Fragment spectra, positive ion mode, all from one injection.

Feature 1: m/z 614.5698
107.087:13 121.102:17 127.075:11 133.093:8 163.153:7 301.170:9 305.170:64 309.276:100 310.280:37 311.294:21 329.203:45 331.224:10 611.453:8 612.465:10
Ion formula probably C37H76NO5+. A better scan would help confirm this. Some main peaks are unassigned, so the spectrum may be mixed. tR 712 s.

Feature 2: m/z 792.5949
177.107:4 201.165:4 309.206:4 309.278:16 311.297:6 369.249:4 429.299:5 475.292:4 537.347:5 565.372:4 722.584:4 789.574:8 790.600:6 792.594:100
Composition C44H83NNaO9+; not identified further. Another ion of the same compound would help confirm this. tR 716 s.

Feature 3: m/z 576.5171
111.082:6 121.101:7[C9H13+] 162.993:6 227.199:100[C14H27O2+] 228.205:15 229.201:5 233.115:11 263.160:18 264.168:5 291.196:7 337.102:13 365.127:6 573.437:12 574.444:16
C33H70NO6+; most likely C33H66O6 as [M+NH4]+. No structure assigned. A better scan would help confirm this. tR 716 s.
Ranked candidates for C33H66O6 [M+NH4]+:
2-[2-[2-(2-tridecoxyethoxy)ethoxy]ethoxy]ethyl dodecanoate, CCCCCCCCCCCCCOCCOCCOCCOCCOC(=O)CCCCCCCCCCC (46%)
not listed (54%)

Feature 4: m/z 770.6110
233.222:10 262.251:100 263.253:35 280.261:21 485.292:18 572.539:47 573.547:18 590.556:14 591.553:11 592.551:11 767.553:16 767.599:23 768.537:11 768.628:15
C44H84NO9+; most likely C44H83NO9 as [M+H]+. No structure assigned. tR 717 s.

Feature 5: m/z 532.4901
104.012:5 133.101:4 134.118:3 147.113:7 191.103:12 227.199:100[C14H27O2+] 227.244:6 228.203:13 235.101:4 248.193:4 273.184:5 387.159:4
[M+NH4]+ of C31H62O5; a weak lead is 2-[2-(2-tridecoxyethoxy)ethoxy]ethyl dodecanoate, CCCCCCCCCCCCCOCCOCCOCCOC(=O)CCCCCCCCCCC or something close to it. A better scan would help confirm this. tR 719 s.
Ranked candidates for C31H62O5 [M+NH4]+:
2-[2-(2-tridecoxyethoxy)ethoxy]ethyl dodecanoate, CCCCCCCCCCCCCOCCOCCOCCOC(=O)CCCCCCCCCCC (56%)
not listed (44%)

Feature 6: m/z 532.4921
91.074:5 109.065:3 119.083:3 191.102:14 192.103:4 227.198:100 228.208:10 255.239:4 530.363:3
Composition C31H66NO5+; not identified further. A better scan would help confirm this. Some main peaks are unassigned, so the spectrum may be mixed. tR 720 s.

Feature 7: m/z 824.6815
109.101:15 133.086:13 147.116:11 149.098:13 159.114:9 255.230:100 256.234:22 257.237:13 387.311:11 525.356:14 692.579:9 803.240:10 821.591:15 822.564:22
Low-mass fragments fit 147.116 C11H15+, 133.086 C6H13O3+, 109.101 C8H13+. tR 721 s.

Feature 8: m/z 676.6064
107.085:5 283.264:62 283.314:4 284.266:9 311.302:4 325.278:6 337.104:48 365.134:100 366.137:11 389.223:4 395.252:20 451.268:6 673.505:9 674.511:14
Ion formula probably C39H82NO7+. tR 723 s.

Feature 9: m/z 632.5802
283.261:100[C18H35O2+] 284.266:14 285.271:3 319.189:10
[M+NH4]+ of C37H74O6; a weak lead is CCCCCCCCCCCCCCCC(=O)OCCOCCOCCOCCOCCCCCCCCCCCCC or something close to it. tR 732 s.
Ranked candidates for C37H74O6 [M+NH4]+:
CCCCCCCCCCCCCCCC(=O)OCCOCCOCCOCCOCCCCCCCCCCCCC (39%)
not listed (61%)

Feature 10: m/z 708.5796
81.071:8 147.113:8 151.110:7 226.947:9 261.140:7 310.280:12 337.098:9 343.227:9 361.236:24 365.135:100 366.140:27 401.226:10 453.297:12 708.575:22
Low-mass fragments fit 147.113 C6H15N2O2+. tR 734 s.

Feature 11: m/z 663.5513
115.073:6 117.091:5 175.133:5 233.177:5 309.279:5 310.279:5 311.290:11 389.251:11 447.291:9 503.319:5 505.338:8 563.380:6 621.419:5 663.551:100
Ion formula probably C41H75O6+. A better scan would help confirm this. tR 735 s.

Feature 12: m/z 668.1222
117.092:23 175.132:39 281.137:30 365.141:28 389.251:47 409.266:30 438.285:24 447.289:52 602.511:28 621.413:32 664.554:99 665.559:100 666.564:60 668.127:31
No confident match or formula. tR 737 s.

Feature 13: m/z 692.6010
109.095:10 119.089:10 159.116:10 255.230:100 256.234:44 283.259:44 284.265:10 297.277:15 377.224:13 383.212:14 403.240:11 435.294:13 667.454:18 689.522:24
Low-mass fragments fit 159.116 C12H15+. tR 738 s.

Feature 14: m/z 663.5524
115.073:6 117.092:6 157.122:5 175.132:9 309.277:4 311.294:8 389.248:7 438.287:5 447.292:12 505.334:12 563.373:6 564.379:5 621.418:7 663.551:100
Ion formula probably C41H75O6+. A better scan would help confirm this. tR 738 s.

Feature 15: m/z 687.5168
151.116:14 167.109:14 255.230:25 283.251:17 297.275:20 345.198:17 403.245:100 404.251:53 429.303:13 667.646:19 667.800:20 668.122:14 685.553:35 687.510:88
Unassigned. tR 739 s.

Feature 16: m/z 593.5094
105.070:1[C8H9+] 107.054:1 109.066:1 133.101:1[C10H13+] 155.106:1[C9H15O2+] 217.217:1 232.068:1 262.249:1 283.262:10[C18H35O2+] 284.260:2 285.264:1 327.337:1 591.483:2 593.510:100[C35H70NaO5+ precursor]
Ion formula probably C35H70NaO5+. Another ion of the same compound would help confirm this. tR 739 s.

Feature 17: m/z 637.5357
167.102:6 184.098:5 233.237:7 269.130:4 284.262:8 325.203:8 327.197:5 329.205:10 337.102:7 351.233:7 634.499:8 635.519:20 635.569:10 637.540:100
Ion formula probably C39H73O6+. A better scan would help confirm this. tR 744 s.

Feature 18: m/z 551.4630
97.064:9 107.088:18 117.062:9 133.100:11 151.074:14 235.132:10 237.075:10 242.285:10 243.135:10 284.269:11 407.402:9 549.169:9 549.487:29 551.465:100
Ion formula probably C32H64NaO5+. Another ion of the same compound would help confirm this. tR 746 s.

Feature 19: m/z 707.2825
159.115:6 162.047:4 185.117:4[C10H17O3+] 226.948:5 309.287:4 337.107:4 361.230:11 365.133:100 366.138:15 367.136:8 409.264:5 413.288:4 705.492:5 705.564:7
Ion formula probably C40H44NaO10+. A better scan would help confirm this. tR 748 s.

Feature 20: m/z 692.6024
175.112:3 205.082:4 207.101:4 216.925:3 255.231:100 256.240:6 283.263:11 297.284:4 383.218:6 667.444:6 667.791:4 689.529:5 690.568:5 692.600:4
Candidate ion formulas, none certain: C39H82NO8+ (score 0.53, explains 44%). Assuming C39H82NO8+: fragment formulas: 283.263 C18H35O2+, 255.231 C16H31O2+. tR 751 s.

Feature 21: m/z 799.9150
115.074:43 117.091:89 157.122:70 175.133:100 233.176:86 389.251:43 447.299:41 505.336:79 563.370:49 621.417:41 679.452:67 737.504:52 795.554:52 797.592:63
Low-mass fragments fit 157.122 C9H17O2+, 117.091 C6H13O2+. tR 753 s.

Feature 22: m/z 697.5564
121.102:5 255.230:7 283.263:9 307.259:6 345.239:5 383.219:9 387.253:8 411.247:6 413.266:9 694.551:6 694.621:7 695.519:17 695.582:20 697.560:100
Low-mass fragments fit 121.102 C9H13+. tR 755 s.

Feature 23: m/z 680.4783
337.106:30 338.108:9 365.135:60 366.140:24 439.201:18[C26H32O4P+] 495.264:100[C30H40O4P+] 496.267:31 551.326:97[C34H48O4P+] 552.329:35 553.322:7 607.391:83[C38H56O4P+ (loss of C4H11N)] 608.396:29 663.452:45[C42H64O4P+ (loss of NH3)] 664.456:25[C42H65O4P+•]
[M+NH4]+ of C42H63O4P, probably Tris(2,4-di-tert-butylphenyl)phosphate, CC(C)(C)c1ccc(OP(=O)(Oc2ccc(C(C)(C)C)cc2C(C)(C)C)Oc2ccc(C(C)(C)C)cc2C(C)(C)C)c(C(C)(C)C)c1. Class: Organic phosphoric acids and derivatives. tR 757 s.
Ranked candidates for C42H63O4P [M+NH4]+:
Tris(2,4-di-tert-butylphenyl)phosphate, CC(C)(C)c1ccc(OP(=O)(Oc2ccc(C(C)(C)C)cc2C(C)(C)C)Oc2ccc(C(C)(C)C)cc2C(C)(C)C)c(C(C)(C)C)c1 (72%)
not listed (28%)

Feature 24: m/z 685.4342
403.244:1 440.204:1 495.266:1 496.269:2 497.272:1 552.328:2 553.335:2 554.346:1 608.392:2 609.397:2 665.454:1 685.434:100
Composition C42H63NaO4P+; not identified further. Another ion of the same compound would help confirm this. tR 760 s.

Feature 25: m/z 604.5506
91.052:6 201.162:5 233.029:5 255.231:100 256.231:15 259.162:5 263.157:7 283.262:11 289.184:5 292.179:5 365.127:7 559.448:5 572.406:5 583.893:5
Candidate ion formulas, none certain: C35H74NO6+ (score 0.17, explains 36%). tR 761 s.

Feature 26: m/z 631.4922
119.087:9 184.888:10 209.091:9 259.172:9 283.262:72[C18H35O2+] 284.266:17 285.262:9 309.274:13 309.295:12 317.171:23[C17H26NaO4+] 319.186:100[C17H28NaO4+] 345.246:12 347.219:14 629.475:32
Ion formula probably C37H68NaO6+. Another ion of the same compound would help confirm this. tR 765 s.

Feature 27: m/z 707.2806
283.259:8 311.293:10 365.096:8 365.135:100[C20H22NaO5+] 366.133:21 495.270:10 551.326:16 552.325:9 607.392:16 608.398:8 663.448:13 664.458:10 704.568:8 705.559:9
Ion formula probably C40H44NaO10+. tR 766 s.

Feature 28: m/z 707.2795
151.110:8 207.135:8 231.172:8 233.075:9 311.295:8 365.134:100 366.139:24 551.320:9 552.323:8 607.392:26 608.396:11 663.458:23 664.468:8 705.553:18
Ion formula probably C40H44NaO10+. tR 768 s.

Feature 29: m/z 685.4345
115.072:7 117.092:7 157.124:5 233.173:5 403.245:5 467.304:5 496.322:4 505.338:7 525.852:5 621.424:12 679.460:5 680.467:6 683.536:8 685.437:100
Ion formula probably C42H63NaO4P+. Another ion of the same compound would help confirm this. tR 769 s.

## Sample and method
Source: Homo sapiens
Acquired on: maXis
Study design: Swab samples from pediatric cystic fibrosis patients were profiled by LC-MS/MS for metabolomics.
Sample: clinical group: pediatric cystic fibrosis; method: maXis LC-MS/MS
Project: Pediatric CF samples
Repository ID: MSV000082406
